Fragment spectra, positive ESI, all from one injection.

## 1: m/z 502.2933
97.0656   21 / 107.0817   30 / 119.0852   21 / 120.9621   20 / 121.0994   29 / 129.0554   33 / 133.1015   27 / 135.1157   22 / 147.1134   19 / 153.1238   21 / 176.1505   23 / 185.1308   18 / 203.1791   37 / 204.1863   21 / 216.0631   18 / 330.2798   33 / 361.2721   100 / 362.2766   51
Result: Fragments with one fitting formula: 135.1157 C10H15+, 133.1015 C10H13+, 119.0852 C9H11+, 97.0656 C6H9O+. Formula: undetermined. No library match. RT = 393 s

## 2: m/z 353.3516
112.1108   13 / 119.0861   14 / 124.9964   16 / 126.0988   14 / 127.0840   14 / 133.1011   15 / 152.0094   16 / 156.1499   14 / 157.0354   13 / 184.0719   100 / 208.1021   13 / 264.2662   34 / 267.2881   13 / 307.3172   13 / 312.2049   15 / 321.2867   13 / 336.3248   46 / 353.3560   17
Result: Precursor loses NH3 to 336.3248. Fragments with one fitting formula: 133.1011 C10H13+, 119.0861 C9H11+, 112.1108 C7H14N+. Formula: undetermined. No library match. RT = 419 s

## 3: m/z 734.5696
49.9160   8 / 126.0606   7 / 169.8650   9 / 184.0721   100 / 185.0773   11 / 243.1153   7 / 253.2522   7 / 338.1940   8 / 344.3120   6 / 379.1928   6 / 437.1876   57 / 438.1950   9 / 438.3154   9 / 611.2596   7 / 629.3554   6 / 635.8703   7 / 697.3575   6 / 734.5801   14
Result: Ion formula probably C40H81NO8P+. Likely class: Glycerophospholipids. RT = 383 s.
Assigned peaks: 338.1940 = C18H28NO5+; 253.2522 = C17H33O+; 243.1153 = C19H15+; 184.0721 = C5H15NO4P+

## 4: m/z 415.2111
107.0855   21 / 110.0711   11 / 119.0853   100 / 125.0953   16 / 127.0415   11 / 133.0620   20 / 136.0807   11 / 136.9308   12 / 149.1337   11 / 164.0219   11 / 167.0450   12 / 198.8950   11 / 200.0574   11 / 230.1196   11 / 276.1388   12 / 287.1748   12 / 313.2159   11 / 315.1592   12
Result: Ion formula probably C24H31O6+. This scan alone may not settle the call. Some main peaks are unassigned, so the spectrum may be mixed. RT = 335 s

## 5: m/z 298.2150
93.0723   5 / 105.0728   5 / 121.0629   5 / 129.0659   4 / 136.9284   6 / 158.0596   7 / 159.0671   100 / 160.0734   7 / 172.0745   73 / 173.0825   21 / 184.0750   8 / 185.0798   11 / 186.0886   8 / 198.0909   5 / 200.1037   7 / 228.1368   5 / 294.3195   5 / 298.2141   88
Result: Tentatively CCCCCCCCC=CCc1cc(=O)c2ccccc2[nH]1 or a related isomer (C20H27NO, [M+H]+). RT = 407 s.
Assigned peaks: 298.2141 = C20H28NO+ (precursor); 228.1368 = C15H18NO+ loss of C5H10; 198.0909 = C13H12NO+ loss of C7H16; 184.0750 = C12H10NO+ loss of C8H18; 173.0825 = C11H11NO+•; 172.0745 = C11H10NO+ loss of C9H18; 159.0671 = C10H9NO+•; 158.0596 = C10H8NO+ loss of C10H20
Chance of each structure for C20H27NO [M+H]+: CCCCCCCCC=CCc1cc(=O)c2ccccc2[nH]1 (0.50); 2-[(E)-dec-1-enyl]-1-methylquinolin-4-one, CCCCCCCCC=Cc1cc(=O)c2ccccc2n1C (0.06); 2-octyl-1-prop-1-enylquinolin-4-one, CC=Cn1c(CCCCCCCC)cc(=O)c2ccccc21 (0.04); none of these (0.40)

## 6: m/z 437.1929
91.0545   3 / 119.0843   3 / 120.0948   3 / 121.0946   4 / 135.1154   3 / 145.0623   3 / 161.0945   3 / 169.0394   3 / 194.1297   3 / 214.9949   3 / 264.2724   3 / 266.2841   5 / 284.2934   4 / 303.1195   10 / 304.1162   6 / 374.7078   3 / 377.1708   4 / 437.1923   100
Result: Precursor loses C2H4O2 to 377.1708. Fragments with one fitting formula: 91.0545 C7H7+. Often a marker: 91.0545 (benzyl or tropylium); isomers are possible. Formula: undetermined. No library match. RT = 376 s

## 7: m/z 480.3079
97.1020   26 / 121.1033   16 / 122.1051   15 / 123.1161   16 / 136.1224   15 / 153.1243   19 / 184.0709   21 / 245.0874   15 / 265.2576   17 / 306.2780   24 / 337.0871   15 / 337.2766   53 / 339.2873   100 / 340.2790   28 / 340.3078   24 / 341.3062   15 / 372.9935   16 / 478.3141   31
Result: The ion is C23H47NO7P+. This scan alone may not settle the call. RT = 385 s

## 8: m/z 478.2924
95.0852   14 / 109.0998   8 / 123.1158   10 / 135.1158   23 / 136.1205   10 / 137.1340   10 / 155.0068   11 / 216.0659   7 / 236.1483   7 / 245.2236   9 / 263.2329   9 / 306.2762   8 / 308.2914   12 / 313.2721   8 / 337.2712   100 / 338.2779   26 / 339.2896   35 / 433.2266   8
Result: Ion formula probably C23H45NO7P+. RT = 390 s.
Assigned peaks: 339.2896 = C21H39O3+ loss of C2H6NO4P; 337.2712 = C21H37O3+ loss of C2H8NO4P; 313.2721 = C19H37O3+ loss of C4H8NO4P; 306.2762 = C20H36NO+ loss of C3H9O6P; 216.0659 = C12H10NO3+; 135.1158 = C10H15+; 123.1158 = C9H15+; 109.0998 = C8H13+; 95.0852 = C7H11+

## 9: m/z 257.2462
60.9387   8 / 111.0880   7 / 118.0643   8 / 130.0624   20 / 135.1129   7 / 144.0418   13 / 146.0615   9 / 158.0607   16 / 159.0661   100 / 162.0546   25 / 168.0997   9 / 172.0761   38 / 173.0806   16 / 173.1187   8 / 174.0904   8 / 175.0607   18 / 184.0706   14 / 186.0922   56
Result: Ion formula probably C16H33O2+. The call may need more than this one scan. Some main peaks are unassigned, so the spectrum may be mixed. RT = 351 s

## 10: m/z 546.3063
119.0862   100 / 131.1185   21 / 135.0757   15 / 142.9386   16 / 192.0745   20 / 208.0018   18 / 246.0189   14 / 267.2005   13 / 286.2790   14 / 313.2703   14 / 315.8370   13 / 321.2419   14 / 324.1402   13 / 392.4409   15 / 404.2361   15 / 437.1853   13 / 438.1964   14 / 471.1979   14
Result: Fragments with one fitting formula: 131.1185 C6H15N2O+, 119.0862 C9H11+. Formula: undetermined. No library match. RT = 377 s

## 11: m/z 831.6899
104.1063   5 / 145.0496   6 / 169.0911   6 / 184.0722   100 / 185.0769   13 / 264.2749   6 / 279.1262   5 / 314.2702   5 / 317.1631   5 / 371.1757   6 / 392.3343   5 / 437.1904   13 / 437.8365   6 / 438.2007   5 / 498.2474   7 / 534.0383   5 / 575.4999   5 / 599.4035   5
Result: Ion formula probably C47H96N2O7P+. RT = 387 s.
Assigned peaks: 184.0722 = C5H15NO4P+; 145.0496 = C6H9O4+; 104.1063 = C5H14NO+

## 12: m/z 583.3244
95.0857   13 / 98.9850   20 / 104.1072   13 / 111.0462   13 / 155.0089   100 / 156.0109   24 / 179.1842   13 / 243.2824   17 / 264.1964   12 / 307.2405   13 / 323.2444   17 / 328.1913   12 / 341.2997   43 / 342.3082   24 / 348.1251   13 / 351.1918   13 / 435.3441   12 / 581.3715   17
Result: Fragments with one fitting formula: 104.1072 C5H14NO+, 95.0857 C7H11+. Formula: undetermined. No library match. RT = 420 s

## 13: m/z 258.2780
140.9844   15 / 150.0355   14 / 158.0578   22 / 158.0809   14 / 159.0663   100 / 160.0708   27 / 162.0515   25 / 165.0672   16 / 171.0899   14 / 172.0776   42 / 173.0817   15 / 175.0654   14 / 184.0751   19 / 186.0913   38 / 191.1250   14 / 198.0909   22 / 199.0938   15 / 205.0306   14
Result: Ion formula probably C16H36NO+. Some main peaks are unassigned, so the spectrum may be mixed. RT = 350 s

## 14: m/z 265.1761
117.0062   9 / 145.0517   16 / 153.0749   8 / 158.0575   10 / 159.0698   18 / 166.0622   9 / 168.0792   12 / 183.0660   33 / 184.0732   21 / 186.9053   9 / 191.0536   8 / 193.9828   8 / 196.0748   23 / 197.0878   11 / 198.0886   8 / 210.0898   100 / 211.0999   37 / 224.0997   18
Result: Formula: undetermined. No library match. RT = 381 s

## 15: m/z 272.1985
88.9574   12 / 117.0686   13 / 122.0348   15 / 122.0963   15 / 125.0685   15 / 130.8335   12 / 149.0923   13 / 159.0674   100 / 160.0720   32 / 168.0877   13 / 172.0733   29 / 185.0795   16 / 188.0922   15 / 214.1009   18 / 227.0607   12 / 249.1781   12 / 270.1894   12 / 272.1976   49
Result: Likely 2-Nonylquinolin-4(1h)-One, CCCCCCCCCc1cc(=O)c2ccccc2[nH]1 or a close isomer (C18H25NO, [M+H]+). Some main peaks are unassigned, so the spectrum may be mixed. RT = 324 s

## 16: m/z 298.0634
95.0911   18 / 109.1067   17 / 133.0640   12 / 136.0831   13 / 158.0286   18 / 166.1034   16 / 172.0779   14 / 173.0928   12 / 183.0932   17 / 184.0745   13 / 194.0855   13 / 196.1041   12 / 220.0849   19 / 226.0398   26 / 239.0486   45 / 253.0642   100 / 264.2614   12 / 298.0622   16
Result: Ion formula probably C15H12N3O2S+. RT = 338 s

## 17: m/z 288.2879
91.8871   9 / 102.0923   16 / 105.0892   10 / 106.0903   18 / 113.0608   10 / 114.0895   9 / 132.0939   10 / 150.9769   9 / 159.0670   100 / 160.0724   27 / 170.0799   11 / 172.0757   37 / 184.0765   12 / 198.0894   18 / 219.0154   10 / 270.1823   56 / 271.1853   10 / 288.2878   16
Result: Ion formula probably C17H38NO2+. Some main peaks are unassigned, so the spectrum may be mixed. RT = 342 s

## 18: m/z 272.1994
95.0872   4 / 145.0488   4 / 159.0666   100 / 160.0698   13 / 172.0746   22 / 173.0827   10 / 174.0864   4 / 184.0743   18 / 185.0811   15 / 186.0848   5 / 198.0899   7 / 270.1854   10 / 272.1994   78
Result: Candidate ion formulas, none certain: C18H26NO+, score 0.57. The first would be C18H25NO as [M+H]+. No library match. RT = 365 s

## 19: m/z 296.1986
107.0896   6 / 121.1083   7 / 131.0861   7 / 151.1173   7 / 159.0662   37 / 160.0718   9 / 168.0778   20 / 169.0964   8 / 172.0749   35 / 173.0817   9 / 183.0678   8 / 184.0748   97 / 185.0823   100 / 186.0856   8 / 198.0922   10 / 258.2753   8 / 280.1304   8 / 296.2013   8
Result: Candidate ion formulas, none certain: C20H26NO+, score 0.89. The first would be C20H25NO as [M+H]+. Under C20H26NO+: peaks explained: 184.0748 C12H10NO+, 172.0749 C11H10NO+, 131.0861 C10H11+. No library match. RT = 403 s

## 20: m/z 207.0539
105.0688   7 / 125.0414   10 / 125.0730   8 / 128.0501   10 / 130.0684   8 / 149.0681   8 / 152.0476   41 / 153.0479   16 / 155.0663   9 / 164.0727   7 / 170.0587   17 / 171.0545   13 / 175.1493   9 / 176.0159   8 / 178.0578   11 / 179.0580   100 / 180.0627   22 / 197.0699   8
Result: The ion is C13H7N2O+. RT = 315 s

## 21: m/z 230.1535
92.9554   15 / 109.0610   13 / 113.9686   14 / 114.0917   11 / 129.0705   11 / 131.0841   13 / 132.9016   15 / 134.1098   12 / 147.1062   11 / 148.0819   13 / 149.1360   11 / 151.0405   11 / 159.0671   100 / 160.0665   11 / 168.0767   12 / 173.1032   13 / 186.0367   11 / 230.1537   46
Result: C15H20NO+; most likely C15H19NO as [M+H]+. No structure assigned. RT = 333 s

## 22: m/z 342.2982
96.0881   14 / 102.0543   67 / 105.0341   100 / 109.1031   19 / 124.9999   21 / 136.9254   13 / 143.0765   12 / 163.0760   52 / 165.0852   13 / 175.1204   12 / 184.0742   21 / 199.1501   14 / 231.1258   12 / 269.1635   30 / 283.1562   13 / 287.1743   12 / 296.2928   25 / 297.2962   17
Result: Ion formula probably C20H40NO3+. Some main peaks are unassigned, so the spectrum may be mixed. RT = 423 s

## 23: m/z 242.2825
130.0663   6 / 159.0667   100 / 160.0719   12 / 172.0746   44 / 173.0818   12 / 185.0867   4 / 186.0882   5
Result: Ion formula probably C16H36N+. Some main peaks are unassigned, so the spectrum may be mixed. RT = 355 s

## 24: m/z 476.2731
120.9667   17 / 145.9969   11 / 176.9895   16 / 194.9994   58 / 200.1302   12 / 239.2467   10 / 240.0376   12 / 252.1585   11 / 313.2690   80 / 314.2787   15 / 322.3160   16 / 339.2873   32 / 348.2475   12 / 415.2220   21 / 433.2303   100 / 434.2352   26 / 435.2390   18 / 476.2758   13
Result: Probably LPE 16:0, C21H44NO7P, as [M+Na]+. RT = 406 s.
Assigned peaks: 476.2758 = C21H44NNaO7P+ (precursor); 433.2303 = C19H39NaO7P+ loss of C2H5N; 415.2220 = C19H37NaO6P+ loss of C2H7NO; 339.2873 = C19H40NaO3+ loss of C2H4NO4P; 252.1585 = C14H22NO3+; 145.9969 = C2H6NNaO3P+

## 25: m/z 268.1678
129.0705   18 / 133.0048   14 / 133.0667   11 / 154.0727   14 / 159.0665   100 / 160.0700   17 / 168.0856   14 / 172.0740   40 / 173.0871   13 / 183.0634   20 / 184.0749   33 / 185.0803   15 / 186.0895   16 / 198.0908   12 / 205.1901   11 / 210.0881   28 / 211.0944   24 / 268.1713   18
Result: Candidate ion formulas, none certain: C18H22NO+, score 0.88. The first would be C18H21NO as [M+H]+. Under C18H22NO+: peaks explained: 198.0908 C13H12NO+, 186.0895 C12H12NO+, 184.0749 C12H10NO+, 172.0740 C11H10NO+, 129.0705 C10H9+. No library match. RT = 344 s

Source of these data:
Source: Homo sapiens
MS platform: maXis
Material: cystic fibrosis sputum
Dose: pH 8.5
Clinical group: cystic fibrosis
Treatment: culture in medium at set pH
Study: WinCF pH Experiment Dec 2015
Keywords: Cystic Fibrosis
